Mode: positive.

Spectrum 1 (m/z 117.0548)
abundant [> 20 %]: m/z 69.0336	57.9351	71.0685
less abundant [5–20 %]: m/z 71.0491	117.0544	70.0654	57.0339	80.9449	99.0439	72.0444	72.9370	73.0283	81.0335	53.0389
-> Mass differences fit CH2O2 to 71.0491, C2H4O2 to 57.0339. By mass alone: 99.0439 C5H7O2+, 73.0283 C3H5O2+, 72.0444 C3H6NO+, 71.0491 C4H7O+, 69.0336 C4H5O+, 57.0339 C3H5O+, 53.0389 C4H5+. Observed at 289 s.

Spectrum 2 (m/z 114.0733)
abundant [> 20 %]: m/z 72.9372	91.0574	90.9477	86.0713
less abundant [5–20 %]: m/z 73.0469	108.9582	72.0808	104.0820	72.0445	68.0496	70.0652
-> No confident match or formula. Observed at 286 s.

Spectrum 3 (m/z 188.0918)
abundant [> 20 %]: m/z 70.0652 [C4H8N+ loss of C4H6O4]	188.0917 [C8H14NO4+ precursor]	116.0706 [C5H10NO2+ loss of C3H4O2]
low abundance [≤ 5 %]: m/z 142.1227	72.0810	60.0446
-> Ion C8H14NO4+, likely [M+H]+ of C8H13NO4; structure open. Likely class: Carboxylic acids and derivatives. Confidence 0.78. Observed at 288 s.
Ranked candidates for C8H13NO4 [M+H]+: 14% 2-[(2S)-pyrrolidine-2-carbonyl]oxypropanoic acid, CC(OC(=O)C1CCCN1)C(=O)O; 86% something else

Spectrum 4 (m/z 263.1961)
abundant [> 20 %]: m/z 132.1021 [C6H14NO2+ loss of C6H13NO2]	120.0279	86.0966 [C5H12N+ loss of C7H15NO4]
less abundant [5–20 %]: m/z 85.0285 [C4H5O2+ loss of C8H22N2O2]	118.0321	127.0396 [C6H7O3+ loss of C6H20N2O]	101.0233 [C4H5O3+ loss of C8H22N2O]	245.2277	63.0340	191.0378	142.1767	53.0657
-> Tentative composition C12H27N2O4+. Likely class: Carboxylic acids and derivatives. A better scan would help confirm this. Confidence 0.88. Observed at 287 s.

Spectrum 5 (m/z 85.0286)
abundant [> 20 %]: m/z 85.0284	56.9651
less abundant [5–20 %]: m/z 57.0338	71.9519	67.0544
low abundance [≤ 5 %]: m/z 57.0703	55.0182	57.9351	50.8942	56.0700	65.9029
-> Ion C4H5O2+, likely [M+H]+ of C4H4O2; structure open. Observed at 284 s.

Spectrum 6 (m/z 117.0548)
abundant [> 20 %]: m/z 69.0336 [C4H5O+ loss of CH4O2]	71.0686	57.9351	117.0545 [C5H9O3+ precursor]	71.0492 [C4H7O+ loss of CH2O2]
less abundant [5–20 %]: m/z 80.9452	99.0442 [C5H7O2+ loss of H2O]	57.0338 [C3H5O+ loss of C2H4O2]	70.0651	72.0444	73.0283 [C3H5O2+ loss of C2H4O]	92.0811	98.9555	98.9842
-> Ion C5H9O3+, likely [M+H]+ of C5H8O3; structure open. Confidence 0.85. Observed at 282 s.

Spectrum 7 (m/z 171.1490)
abundant [> 20 %]: m/z 171.1492 [C9H19N2O+ precursor]	89.0709 [C3H9N2O+ loss of C6H10]	72.0444 [C3H6NO+ loss of C6H13N]
less abundant [5–20 %]: m/z 83.0855 [C6H11+ loss of C3H8N2O]
low abundance [≤ 5 %]: m/z 55.0545 [C4H7+ loss of C5H12N2O]	101.0793	116.9663	156.0642	100.0756
-> Ion C9H19N2O+, likely [M+H]+ of C9H18N2O; structure open. Confidence 0.90. Observed at 285 s.
Ranked candidates for C9H18N2O [M+H]+: 28% 3-Cyclohexyl-1,1-dimethylurea, CN(C)C(=O)NC1CCCCC1; 72% something else

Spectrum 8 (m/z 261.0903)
abundant [> 20 %]: m/z 118.0321 [C4H8NOS+ loss of C6H9NO3]	261.0905 [C10H17N2O4S+ precursor]
less abundant [5–20 %]: m/z 147.0764 [C5H11N2O3+ loss of C5H6OS]	148.0804	86.0964 [C5H12N+ loss of C5H5NO4S]	87.0997
low abundance [≤ 5 %]: m/z 130.0502	215.0846	131.0535	116.0706	244.1376	164.0372	233.0591	70.0653
-> Tentative composition C10H17N2O4S+. This spectrum alone may not be enough to confirm it. Confidence 0.60. Observed at 284 s.
Ranked candidates for C10H16N2O4S [M+H]+: 11% CS(=O)(=O)CCC1NC(=O)C2CCCN2C1=O (in silico); 89% something else

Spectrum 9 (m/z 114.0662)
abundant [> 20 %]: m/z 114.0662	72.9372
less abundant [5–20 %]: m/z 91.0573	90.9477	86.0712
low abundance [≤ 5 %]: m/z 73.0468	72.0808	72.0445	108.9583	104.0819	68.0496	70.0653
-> Composition C4H8N3O+; not identified further. A better scan would help confirm this. Observed at 285 s.

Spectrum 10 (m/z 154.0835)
abundant [> 20 %]: m/z 154.0855 [C8H12NO2+ precursor]	110.0602 [C6H8NO+ loss of C2H4O]	95.0605
less abundant [5–20 %]: m/z 136.0760 [C8H10NO+ loss of H2O]	135.9456	109.9585	126.0913 [C7H12NO+ loss of CO]	84.0805 [C5H10N+ loss of C3H2O2]
-> Ion C8H12NO2+, likely [M+H]+ of C8H11NO2; structure open. Confidence 0.75. Observed at 285 s.

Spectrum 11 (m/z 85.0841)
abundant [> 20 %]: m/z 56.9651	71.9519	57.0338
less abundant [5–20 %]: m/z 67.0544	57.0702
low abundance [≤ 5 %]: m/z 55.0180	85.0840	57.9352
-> Composition C5H10N+; not identified further. The selected precursor is its M+1 isotope peak. Observed at 289 s.

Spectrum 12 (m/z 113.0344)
abundant [> 20 %]: m/z 113.0345 [C4H5N2O2+ precursor]	70.0288 [C3H4NO+ loss of HNCO]
less abundant [5–20 %]: m/z 96.0080 [C4H2NO2+ loss of NH3]
low abundance [≤ 5 %]: m/z 70.0652	95.0129	67.0180	95.0236 [C4H3N2O+ loss of H2O]	96.0636	57.0338 [C3H5O+ loss of CN2O]	69.0336	71.9403	95.0493	71.9294	67.0545
-> Likely Uracil, O=c1cc[nH]c(=O)[nH]1 (C4H4N2O2, [M+H]+). Likely class: Diazines. Confidence 0.79. Observed at 284 s.
Ranked candidates for C4H4N2O2 [M+H]+: 79% Uracil, O=c1cc[nH]c(=O)[nH]1; 21% something else

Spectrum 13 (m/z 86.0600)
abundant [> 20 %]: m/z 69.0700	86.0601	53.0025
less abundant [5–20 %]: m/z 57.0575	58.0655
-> Tentative composition C4H8NO+. Another ion of the same compound would help confirm this. Observed at 290 s.

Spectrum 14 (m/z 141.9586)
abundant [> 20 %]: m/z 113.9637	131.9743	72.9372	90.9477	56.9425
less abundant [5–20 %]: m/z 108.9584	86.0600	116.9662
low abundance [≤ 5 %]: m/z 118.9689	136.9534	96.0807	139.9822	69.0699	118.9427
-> Likely inorganic or metal-containing ion. Confidence 0.80. Observed at 288 s.

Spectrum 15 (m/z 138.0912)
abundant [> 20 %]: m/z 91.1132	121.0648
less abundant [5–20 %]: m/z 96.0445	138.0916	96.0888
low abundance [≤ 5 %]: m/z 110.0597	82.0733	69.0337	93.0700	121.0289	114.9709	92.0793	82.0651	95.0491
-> Composition C8H12NO+; not identified further. Observed at 287 s.

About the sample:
Species: Homo sapiens
Material: vaginal fluid
Method: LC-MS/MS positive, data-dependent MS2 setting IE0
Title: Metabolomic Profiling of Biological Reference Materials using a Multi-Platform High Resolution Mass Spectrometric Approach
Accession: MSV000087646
